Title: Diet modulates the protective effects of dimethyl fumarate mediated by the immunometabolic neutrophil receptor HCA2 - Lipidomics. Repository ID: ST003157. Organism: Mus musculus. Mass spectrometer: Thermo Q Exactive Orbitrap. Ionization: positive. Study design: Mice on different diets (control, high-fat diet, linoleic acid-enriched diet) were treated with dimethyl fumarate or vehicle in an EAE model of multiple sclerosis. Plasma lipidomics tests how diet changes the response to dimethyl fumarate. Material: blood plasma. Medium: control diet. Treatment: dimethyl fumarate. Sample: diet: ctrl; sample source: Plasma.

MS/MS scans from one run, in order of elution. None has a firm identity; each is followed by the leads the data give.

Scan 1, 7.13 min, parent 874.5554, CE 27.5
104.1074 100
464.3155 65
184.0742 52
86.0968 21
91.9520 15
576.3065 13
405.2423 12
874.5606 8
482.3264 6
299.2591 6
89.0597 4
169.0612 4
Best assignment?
Low-mass fragments fit 104.1074 C5H14NO+, 86.0968 C5H12N+. Possible markers: 104.1074 (choline). Formula: undetermined. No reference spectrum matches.

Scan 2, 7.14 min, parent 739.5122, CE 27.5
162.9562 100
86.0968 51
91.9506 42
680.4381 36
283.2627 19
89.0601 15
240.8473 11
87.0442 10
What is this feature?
Probably SM 34:2;O2, C39H77N2O6P, as [M+K]+. Another ion of the same compound would help confirm this.
Peak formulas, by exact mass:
86.0968 C5H12N+
87.0442 C4H7O2+
162.9562 C2H5KO4P+
283.2627 C18H35O2+

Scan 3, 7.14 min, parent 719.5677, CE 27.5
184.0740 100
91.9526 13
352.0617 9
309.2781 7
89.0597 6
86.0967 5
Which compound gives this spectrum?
Tentative composition C39H80N2O7P+.
Peak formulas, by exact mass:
86.0967 C5H12N+
184.0740 C5H15NO4P+
309.2781 C20H37O2+

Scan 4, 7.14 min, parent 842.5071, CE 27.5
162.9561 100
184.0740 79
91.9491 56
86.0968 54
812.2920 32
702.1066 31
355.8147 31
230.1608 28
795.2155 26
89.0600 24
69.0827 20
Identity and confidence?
Low-mass fragments fit 89.0600 C4H9O2+, 86.0968 C5H12N+. Possible markers: 89.0600 (polyethylene glycol unit). Formula: undetermined. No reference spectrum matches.

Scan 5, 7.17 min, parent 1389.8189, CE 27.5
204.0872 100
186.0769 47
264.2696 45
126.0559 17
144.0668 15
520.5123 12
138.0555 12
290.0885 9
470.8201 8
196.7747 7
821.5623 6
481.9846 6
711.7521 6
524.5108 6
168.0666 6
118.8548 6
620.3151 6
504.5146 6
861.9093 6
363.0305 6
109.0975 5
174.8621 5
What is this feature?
Likely formula C65H117N3O27 ([M+NH4]+, ion C65H121N4O27+).
Peak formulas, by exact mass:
126.0559 C6H8NO2+
138.0555 C7H8NO2+
144.0668 C6H10NO3+
168.0666 C8H10NO3+
186.0769 C8H12NO4+
204.0872 C8H14NO5+
264.2696 C18H34N+
290.0885 C11H16NO8+
504.5146 C34H66NO+
Chance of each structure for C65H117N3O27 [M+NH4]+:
CCCCCCCCCCCCCC=CC(O)C(COC1OC(CO)C(OC2OC(CO)C(OC3OC(CO)C(O)C(O)C3NC(C)=O)C(OC3(C(=O)O)CC(O)C(NC(=O)CO)C(C(O)C(O)CO)O3)C2O)C(O)C1O)NC(=O)CCCCCCCCCCCCCCC: 16%
not listed: 84%

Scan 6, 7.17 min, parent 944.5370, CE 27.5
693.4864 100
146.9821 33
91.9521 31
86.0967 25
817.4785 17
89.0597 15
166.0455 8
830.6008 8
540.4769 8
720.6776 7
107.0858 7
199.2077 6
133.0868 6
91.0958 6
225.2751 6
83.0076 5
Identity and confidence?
Low-mass fragments fit 133.0868 C6H13O3+, 107.0858 C8H11+, 89.0597 C4H9O2+, 86.0967 C5H12N+. Possible markers: 86.0967 (leucine or isoleucine immonium). Formula: undetermined. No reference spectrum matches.

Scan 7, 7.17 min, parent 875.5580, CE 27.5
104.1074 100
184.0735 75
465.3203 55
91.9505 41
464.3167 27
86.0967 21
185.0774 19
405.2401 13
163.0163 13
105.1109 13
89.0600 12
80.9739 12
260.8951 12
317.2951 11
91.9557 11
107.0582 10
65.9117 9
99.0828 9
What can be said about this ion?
Low-mass fragments fit 104.1074 C5H14NO+, 89.0600 C4H9O2+, 86.0967 C5H12N+. Possible markers: 104.1074 (choline). Formula: undetermined. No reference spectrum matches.

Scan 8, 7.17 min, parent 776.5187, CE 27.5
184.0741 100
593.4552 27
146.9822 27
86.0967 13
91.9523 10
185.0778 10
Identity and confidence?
Ion formula C42H76NNaO8P+; adduct and structure open. A better scan would help confirm this. The spectrum may be mixed.
Peak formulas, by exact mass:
86.0967 C5H12N+
146.9822 C2H5NaO4P+

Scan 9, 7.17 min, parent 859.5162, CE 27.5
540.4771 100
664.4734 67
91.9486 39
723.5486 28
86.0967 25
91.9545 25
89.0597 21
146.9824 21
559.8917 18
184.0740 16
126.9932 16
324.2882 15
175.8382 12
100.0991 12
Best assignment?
Low-mass fragments fit 89.0597 C4H9O2+, 86.0967 C5H12N+. Possible markers: 89.0597 (polyethylene glycol unit). Formula: undetermined. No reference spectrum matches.

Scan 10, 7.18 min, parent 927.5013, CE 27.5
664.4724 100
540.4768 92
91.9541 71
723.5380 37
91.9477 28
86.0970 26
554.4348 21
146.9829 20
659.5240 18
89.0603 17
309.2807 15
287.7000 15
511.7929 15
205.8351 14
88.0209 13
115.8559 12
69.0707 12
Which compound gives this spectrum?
Low-mass fragments fit 89.0603 C4H9O2+, 86.0970 C5H12N+, 69.0707 C5H9+. Possible markers: 89.0603 (polyethylene glycol unit), 86.0970 (leucine or isoleucine immonium). Formula: undetermined. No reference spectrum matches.

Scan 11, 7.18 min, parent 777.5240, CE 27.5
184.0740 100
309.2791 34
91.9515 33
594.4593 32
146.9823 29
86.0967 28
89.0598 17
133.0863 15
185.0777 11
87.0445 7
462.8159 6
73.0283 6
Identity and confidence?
Tentative composition C42H76NNaO8P+. What was isolated is the M+1 isotope of that ion. The spectrum may be mixed.

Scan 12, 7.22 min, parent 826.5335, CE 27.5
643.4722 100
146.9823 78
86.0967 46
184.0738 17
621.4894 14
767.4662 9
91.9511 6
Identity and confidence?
Likely formula C46H78NO8P ([M+Na]+, ion C46H78NNaO8P+). Class: Glycerophospholipids.
Peak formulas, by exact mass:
86.0967 C5H12N+
146.9823 C2H5NaO4P+
767.4662 C43H69NaO8P+ loss of C3H9N

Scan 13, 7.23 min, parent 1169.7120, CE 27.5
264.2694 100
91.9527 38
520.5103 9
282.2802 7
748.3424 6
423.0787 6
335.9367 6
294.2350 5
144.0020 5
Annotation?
Tentatively CCCCCCCCCCCCCC=CC(O)C(COC1OC(CO)C(OC2OC(CO)C(O)C(OC3(C(=O)O)CC(O)C(NC(=O)CO)C(C(O)C(O)CO)O3)C2O)C(O)C1O)NC(=O)CCCCCCCCCCCCCCC or a related isomer (C57H104N2O22, [M+H]+).
Peak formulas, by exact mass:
264.2694 C18H34N+
282.2802 C18H36NO+
748.3424 C27H58NO22+
Chance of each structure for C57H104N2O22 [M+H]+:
CCCCCCCCCCCCCC=CC(O)C(COC1OC(CO)C(OC2OC(CO)C(O)C(OC3(C(=O)O)CC(O)C(NC(=O)CO)C(C(O)C(O)CO)O3)C2O)C(O)C1O)NC(=O)CCCCCCCCCCCCCCC: 16%
not listed: 84%

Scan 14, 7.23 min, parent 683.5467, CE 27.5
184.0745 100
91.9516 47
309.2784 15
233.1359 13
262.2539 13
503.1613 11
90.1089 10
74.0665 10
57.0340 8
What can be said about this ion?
A weak lead: SM 34:2;O2, C39H77N2O6P, [M+H-H2O]+.
Peak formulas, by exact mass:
57.0340 C3H5O+
184.0745 C5H15NO4P+
262.2539 C18H32N+
309.2784 C20H37O2+

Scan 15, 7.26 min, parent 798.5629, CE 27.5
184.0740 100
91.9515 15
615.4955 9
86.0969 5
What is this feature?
Probably PC 36:4;O, C44H80NO9P, as [M+H]+.
Peak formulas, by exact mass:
86.0969 C5H12N+
184.0740 C5H15NO4P+

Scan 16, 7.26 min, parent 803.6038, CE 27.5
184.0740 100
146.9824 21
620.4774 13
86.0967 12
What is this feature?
A weak lead: SM 42:7;O2, C47H83N2O6P, [M+H]+. The spectrum may be mixed.
Peak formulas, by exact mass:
86.0967 C5H12N+
184.0740 C5H15NO4P+

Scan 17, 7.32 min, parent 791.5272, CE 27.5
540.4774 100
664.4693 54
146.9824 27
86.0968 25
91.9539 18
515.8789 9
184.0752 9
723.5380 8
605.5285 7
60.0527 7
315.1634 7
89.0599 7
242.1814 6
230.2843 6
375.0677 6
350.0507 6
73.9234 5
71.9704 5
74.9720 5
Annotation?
Low-mass fragments fit 89.0599 C4H9O2+, 86.0968 C5H12N+. Formula: undetermined. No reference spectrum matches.

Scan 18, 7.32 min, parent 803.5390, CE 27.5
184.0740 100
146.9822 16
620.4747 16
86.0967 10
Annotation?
Ion formula C44H78NNaO8P+; adduct and structure open. What was isolated is the M+1 isotope of that ion. The spectrum may be mixed.

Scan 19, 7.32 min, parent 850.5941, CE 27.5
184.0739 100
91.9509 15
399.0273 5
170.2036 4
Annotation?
Likely formula C48H84NO9P ([M+H]+, ion C48H85NO9P+). Class: Glycerophospholipids.
Peak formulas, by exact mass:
184.0739 C5H15NO4P+

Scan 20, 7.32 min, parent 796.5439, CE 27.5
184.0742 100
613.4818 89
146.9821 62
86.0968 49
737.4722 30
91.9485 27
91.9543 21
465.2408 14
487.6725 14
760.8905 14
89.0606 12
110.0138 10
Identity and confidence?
Tentative composition C42H80NNaO9P+. Another ion of the same compound would help confirm this.
Peak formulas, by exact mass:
86.0968 C5H12N+
146.9821 C2H5NaO4P+
465.2408 C23H39NaO6P+
737.4722 C39H71NaO9P+ loss of C3H9N

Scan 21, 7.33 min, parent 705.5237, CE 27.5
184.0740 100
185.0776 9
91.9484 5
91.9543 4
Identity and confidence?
Lipid PC 30:1 (C38H74NO8P, [M+H]+); chains and positions are not fixed. What was isolated is the M+1 isotope of that ion. The spectrum may be mixed.

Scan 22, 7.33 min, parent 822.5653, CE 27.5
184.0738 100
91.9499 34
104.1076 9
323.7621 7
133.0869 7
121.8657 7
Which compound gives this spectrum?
Probably PC 38:6;O, C46H80NO9P, as [M+H]+.
Peak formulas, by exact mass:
104.1076 C5H14NO+
184.0738 C5H15NO4P+
